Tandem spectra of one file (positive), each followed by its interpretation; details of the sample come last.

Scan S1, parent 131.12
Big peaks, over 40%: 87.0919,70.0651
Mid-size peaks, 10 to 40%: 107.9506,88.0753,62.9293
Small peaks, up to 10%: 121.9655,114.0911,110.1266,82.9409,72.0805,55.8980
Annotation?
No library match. Formula: undetermined. Low-mass fragments fit 87.0919 C4H11N2+. It comes off at 18.2 min.

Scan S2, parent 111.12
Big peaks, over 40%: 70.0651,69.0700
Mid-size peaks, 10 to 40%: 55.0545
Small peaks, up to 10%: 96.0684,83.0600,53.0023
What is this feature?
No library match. Formula: undetermined. It comes off at 18.2 min.

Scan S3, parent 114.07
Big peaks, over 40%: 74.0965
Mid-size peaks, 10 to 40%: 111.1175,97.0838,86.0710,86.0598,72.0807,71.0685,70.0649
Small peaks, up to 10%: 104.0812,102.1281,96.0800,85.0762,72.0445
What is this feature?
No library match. Formula: undetermined. It comes off at 18.3 min.

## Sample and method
Species: Homo sapiens
Instrument: Q Exactive
Preparation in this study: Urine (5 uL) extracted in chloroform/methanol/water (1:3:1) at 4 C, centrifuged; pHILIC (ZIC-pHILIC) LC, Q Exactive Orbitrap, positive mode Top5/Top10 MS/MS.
Material: urine
Smoking: NonSmoker
Clinical group: resistant hypertension patients
Method: pHILIC, Q Exactive, positive mode MS/MS
Extract: chloroform/methanol/water (1:3:1)
Data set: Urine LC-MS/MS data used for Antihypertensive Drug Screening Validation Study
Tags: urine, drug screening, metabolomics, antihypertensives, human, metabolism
